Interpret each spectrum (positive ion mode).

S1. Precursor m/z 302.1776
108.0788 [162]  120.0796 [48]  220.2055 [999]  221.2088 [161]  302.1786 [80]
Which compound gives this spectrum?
Ranked ion formulas (unconfirmed): C15H28NO3S+, score 0.52. If right, neutral C15H27NO3S, [M+H]+. If C15H28NO3S+: fragment formulas: 220.2055 C15H26N+, 120.0796 C8H10N+, 108.0788 C7H10N+. Retention 6.6 min.

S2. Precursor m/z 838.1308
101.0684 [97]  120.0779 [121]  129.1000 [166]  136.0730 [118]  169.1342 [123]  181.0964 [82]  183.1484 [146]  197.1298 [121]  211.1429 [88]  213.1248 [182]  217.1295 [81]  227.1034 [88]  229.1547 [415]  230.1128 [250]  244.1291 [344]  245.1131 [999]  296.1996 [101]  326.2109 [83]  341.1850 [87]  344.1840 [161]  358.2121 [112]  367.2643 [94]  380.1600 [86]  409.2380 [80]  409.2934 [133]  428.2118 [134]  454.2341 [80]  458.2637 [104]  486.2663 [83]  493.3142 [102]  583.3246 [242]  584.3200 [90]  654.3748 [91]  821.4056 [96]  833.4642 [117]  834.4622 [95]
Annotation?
Small ions: 101.0684 C4H9N2O+. Retention 6.7 min.

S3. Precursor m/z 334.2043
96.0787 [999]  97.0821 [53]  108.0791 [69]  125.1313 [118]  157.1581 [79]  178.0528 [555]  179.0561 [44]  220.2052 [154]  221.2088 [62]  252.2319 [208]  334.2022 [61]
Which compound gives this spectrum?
Small ions: 125.1313 C9H17+. Ranked ion formulas (unconfirmed): C16H32NO4S+, score 0.47. Retention 6.8 min.

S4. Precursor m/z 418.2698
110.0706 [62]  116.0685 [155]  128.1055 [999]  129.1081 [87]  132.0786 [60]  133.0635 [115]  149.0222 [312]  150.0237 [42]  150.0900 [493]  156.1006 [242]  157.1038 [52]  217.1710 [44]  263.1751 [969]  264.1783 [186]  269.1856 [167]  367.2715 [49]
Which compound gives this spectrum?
Assigned ions: 150.0900 C9H12NO+, 149.0222 C8H5O3+, 128.1055 C7H14NO+. Ion C23H36N3O4+, likely [M+H]+ of C23H35N3O4; structure open. Class: Carboxylic acids and derivatives. Retention 6.9 min.
Structure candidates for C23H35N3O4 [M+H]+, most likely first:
- CC(=O)NC(CC(C)C)C(=O)NC(CC(C)C)C(=O)NC(C=O)Cc1ccccc1 0.16
- something else 0.84

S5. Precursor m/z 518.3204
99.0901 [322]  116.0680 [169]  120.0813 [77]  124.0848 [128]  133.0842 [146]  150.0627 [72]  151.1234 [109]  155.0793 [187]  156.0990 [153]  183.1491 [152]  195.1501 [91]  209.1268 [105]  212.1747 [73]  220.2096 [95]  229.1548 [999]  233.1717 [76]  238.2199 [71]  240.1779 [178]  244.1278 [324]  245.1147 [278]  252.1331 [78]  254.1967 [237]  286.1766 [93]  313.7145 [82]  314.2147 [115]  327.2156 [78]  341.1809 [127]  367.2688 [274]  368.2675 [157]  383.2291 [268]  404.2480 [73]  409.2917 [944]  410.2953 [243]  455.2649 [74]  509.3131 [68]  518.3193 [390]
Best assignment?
Small ions: 116.0680 C5H10NO2+, 99.0901 C5H11N2+. Ranked ion formulas (unconfirmed): C28H44N3O6+, score 0.08. Retention 7.1 min.

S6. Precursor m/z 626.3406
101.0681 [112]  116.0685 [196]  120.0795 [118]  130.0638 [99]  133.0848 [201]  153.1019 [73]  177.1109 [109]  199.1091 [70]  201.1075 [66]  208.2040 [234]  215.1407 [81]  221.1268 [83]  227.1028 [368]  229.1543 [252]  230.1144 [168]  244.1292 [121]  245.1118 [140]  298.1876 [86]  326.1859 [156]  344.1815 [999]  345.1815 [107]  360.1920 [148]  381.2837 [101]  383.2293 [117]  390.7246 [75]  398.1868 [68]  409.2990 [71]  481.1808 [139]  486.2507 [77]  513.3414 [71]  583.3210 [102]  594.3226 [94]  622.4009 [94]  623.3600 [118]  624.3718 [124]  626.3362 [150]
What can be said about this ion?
Small ions: 116.0685 C5H10NO2+, 101.0681 C4H9N2O+. Retention 7.2 min.

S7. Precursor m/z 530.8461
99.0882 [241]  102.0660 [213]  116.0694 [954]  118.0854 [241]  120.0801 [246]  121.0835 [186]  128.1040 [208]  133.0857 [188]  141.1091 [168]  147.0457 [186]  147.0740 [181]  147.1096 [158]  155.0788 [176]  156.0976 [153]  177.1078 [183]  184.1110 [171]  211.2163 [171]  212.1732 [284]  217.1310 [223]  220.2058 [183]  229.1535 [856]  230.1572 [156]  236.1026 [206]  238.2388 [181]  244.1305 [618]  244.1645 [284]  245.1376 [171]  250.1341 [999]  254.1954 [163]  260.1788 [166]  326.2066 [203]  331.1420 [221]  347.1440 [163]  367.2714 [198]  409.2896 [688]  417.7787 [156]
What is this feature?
Small ions: 147.1096 C6H15N2O2+, 121.0835 C5H13O3+, 120.0801 C8H10N+, 118.0854 C5H12NO2+, 116.0694 C5H10NO2+. Retention 7.3 min.

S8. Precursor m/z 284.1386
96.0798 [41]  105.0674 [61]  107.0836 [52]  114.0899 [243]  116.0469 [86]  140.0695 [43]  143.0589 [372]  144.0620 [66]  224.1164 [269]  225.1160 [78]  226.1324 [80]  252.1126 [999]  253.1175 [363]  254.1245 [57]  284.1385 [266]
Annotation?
Mass differences fit CH4O to 252.1126, C2H4O2 to 224.1164. Peaks explained: 252.1126 C15H14N3O+, 143.0589 C9H7N2+. Ion formula probably C16H18N3O2+. Retention 7.3 min.

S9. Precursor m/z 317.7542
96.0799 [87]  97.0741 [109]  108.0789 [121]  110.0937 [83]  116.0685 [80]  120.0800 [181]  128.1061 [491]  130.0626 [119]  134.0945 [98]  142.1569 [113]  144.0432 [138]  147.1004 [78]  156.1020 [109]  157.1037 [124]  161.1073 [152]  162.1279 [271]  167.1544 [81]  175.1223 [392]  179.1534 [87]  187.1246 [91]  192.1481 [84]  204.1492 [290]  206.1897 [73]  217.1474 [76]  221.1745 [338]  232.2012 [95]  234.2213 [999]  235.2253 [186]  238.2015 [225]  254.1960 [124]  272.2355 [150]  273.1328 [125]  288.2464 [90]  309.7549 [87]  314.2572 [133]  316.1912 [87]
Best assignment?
Small ions: 116.0685 C5H10NO2+. Retention 7.3 min.

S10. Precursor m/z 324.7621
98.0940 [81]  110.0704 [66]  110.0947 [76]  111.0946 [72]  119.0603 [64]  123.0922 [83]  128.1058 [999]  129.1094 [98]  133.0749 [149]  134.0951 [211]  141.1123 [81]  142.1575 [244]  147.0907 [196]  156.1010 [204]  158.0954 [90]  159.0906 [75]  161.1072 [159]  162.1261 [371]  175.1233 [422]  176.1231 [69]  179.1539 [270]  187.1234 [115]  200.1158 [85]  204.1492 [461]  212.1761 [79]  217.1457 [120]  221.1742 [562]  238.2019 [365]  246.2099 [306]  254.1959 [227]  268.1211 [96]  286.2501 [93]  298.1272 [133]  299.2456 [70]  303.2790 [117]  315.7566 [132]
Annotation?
Small ions: 123.0922 C7H11N2+, 98.0940 C6H12N+. Retention 7.4 min.

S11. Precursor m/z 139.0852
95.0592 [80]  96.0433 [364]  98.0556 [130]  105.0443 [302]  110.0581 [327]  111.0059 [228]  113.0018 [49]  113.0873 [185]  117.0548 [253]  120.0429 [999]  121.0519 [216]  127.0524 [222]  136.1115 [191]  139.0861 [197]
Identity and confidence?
Ranked ion formulas (unconfirmed): C7H11N2O+, score 0.10. Retention 7.5 min.

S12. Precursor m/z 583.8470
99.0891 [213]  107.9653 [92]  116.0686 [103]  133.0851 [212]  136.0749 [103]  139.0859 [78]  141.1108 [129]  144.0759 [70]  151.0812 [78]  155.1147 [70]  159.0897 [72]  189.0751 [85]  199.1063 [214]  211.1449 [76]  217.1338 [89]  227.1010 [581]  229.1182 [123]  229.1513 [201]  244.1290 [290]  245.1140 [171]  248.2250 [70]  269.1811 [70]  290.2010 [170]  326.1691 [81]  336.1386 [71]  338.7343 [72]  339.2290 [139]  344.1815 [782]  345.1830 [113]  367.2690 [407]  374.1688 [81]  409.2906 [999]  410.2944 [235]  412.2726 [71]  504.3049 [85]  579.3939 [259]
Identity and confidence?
Small ions: 116.0686 C5H10NO2+, 99.0891 C5H11N2+. Retention 7.5 min.

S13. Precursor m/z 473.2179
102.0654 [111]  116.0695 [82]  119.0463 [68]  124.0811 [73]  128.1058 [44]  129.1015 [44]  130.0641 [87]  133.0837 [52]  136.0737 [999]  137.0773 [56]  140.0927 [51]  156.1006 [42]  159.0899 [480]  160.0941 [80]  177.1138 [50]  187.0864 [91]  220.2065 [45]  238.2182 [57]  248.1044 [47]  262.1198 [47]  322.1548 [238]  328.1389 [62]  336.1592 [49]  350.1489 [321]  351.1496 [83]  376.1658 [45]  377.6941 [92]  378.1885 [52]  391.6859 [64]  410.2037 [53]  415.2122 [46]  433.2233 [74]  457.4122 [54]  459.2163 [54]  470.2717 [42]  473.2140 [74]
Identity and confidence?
Small ions: 116.0695 C5H10NO2+. Retention 7.8 min.

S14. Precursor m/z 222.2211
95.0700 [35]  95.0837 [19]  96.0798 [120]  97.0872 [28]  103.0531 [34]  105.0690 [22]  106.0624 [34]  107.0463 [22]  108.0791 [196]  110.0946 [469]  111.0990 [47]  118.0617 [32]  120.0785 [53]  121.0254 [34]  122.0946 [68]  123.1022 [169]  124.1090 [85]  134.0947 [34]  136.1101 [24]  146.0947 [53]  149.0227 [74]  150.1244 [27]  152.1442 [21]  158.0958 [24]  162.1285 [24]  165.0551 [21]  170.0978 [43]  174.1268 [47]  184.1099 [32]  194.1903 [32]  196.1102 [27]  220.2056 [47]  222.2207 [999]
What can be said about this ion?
Main product ions: 194.1903 C13H24N+, 124.1090 C8H14N+, 122.0946 C8H12N+, 110.0946 C7H12N+, 108.0791 C7H10N+, 96.0798 C6H10N+. Ion C15H28N+, likely [M+H]+ of C15H27N; structure open. Retention 7.9 min.
Structure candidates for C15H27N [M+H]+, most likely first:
- CCCCCCCCC=CC1=NCCCC1 (in silico) 0.13
- something else 0.87

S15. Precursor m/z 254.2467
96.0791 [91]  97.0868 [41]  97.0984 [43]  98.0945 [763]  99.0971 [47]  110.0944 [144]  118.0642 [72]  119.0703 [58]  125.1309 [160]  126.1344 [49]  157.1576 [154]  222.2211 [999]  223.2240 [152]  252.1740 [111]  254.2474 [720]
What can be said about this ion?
Mass differences fit CH4O to 222.2211. Peaks explained: 222.2211 C15H28N+, 98.0945 C6H12N+. Ion C16H32NO+, likely [M+H]+ of C16H31NO; structure open. Retention 7.9 min.

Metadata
Organism or sample type: Xenorhabdus
Instrument: impact
Preparation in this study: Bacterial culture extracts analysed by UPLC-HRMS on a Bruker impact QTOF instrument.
Title: Xenorhabdus Photorhabdus GoetheUni
MassIVE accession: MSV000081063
